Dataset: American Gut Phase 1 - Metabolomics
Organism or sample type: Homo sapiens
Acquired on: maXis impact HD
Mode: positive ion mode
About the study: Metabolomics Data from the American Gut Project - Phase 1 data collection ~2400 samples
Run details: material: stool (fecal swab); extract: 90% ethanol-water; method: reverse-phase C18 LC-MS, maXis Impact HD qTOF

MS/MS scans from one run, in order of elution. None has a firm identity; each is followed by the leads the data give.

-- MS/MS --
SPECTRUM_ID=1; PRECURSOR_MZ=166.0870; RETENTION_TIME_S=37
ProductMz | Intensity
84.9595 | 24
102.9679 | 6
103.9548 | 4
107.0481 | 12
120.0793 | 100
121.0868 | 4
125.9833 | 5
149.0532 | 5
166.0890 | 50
Ion formula probably C9H12NO2+. This scan alone may not settle the call.

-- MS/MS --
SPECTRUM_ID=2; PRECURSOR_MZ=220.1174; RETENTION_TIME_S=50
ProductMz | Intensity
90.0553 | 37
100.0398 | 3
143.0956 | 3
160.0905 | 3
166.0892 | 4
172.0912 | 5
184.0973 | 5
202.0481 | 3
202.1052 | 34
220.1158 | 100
Low-mass fragments fit 100.0398 C4H6NO2+, 90.0553 C3H8NO2+.

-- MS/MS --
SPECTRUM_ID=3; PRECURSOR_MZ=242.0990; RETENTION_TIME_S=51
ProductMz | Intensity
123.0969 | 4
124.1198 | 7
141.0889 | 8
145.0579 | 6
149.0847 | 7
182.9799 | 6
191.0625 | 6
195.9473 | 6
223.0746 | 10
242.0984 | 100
Composition C9H17NNaO5+; not identified further. Another ion of the same compound would help confirm this.

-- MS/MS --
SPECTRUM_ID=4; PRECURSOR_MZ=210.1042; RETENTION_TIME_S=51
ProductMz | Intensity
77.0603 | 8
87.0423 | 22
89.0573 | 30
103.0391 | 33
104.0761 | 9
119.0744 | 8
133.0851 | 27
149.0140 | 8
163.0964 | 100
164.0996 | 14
Unknown.

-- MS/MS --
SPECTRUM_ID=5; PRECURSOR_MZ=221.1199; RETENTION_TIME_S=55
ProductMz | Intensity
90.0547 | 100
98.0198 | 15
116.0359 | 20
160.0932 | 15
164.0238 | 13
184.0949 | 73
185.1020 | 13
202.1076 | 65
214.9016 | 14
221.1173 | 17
Unassigned.

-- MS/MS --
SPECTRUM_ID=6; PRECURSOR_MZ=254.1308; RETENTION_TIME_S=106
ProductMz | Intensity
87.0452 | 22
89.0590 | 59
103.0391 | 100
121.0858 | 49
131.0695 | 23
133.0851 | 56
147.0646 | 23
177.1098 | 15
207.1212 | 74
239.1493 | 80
Unassigned.

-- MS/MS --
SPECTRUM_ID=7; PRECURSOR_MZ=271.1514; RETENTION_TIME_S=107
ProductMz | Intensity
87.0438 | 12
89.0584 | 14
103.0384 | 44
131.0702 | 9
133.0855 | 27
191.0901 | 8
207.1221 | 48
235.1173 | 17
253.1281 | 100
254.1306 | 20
Low-mass fragments fit 131.0702 C6H11O3+, 103.0384 C4H7O3+, 87.0438 C4H7O2+.

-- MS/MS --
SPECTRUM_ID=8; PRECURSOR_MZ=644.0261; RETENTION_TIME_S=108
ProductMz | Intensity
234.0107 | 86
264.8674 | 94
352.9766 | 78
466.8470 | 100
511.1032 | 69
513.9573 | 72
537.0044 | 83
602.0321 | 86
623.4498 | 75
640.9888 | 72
Reads as inorganic or metal-containing ion. (p = 0.65)

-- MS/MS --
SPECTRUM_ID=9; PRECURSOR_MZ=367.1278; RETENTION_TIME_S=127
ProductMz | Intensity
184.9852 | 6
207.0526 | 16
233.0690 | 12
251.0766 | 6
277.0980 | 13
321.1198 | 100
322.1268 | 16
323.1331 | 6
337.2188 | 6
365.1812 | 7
Ion formula probably C20H19N2O5+. This scan alone may not settle the call.

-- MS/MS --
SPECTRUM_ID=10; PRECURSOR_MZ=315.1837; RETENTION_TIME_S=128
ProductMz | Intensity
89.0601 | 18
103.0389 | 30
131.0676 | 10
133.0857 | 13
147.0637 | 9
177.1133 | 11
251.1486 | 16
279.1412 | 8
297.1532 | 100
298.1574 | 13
Likely magnesium adduct ion: MgC15H31O3S+. (p = 0.50)

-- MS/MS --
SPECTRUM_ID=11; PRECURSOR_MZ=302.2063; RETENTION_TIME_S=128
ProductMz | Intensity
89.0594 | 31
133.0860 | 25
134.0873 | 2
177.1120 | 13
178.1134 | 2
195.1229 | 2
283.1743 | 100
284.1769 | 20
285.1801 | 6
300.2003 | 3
Likely magnesium adduct ion: MgC16H31O2Na+. (p = 0.53)

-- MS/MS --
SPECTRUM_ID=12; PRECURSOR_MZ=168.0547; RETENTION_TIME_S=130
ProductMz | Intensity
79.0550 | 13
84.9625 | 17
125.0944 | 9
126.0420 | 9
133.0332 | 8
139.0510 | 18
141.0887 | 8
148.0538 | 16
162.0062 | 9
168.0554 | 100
Unknown.

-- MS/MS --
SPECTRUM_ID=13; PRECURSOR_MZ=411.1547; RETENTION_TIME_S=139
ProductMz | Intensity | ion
130.0748 | 10 | 
207.0516 | 26 | C10H9NO4+•
208.1069 | 12 | 
277.0939 | 15 | C14H15NO5+•
281.0850 | 13 | 
303.1371 | 10 | C21H19O2+ (CH4N2O4 lost)
316.0503 | 10 | 
365.1473 | 100 | C21H21N2O4+ (CH2O2 lost)
366.1487 | 23 | 
391.0899 | 10 | 
C22H23N2O6+; most likely C22H22N2O6 as [M+H]+. No structure assigned. This scan alone may not settle the call. (p = 0.72).
Ranked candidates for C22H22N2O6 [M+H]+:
- COc1cccc(C2NC(C)(C(=O)O)C3C(=O)N(Cc4ccccc4)C(=O)C23)c1O, p=0.14
- COc1cccc(C2NC(Cc3ccccc3)(C(=O)O)C3C(=O)N(C)C(=O)C23)c1O, p=0.14
- CCC1(C(=O)O)NC(c2cccc(OC)c2O)C2C(=O)N(c3ccccc3)C(=O)C21, p=0.10
- none of these, p=0.62

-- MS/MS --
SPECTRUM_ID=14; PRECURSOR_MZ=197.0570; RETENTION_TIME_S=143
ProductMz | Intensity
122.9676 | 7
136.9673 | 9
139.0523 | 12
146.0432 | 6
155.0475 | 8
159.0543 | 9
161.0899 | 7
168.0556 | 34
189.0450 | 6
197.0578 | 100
Ion formula probably C11H10NaO2+. Another ion of the same compound would help confirm this.

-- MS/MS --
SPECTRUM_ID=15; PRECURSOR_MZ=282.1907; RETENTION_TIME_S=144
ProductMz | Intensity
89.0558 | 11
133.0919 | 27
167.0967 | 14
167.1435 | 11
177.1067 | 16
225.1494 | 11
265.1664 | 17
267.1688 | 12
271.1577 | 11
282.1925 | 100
Composition C12H28NO6+; not identified further. This scan alone may not settle the call.
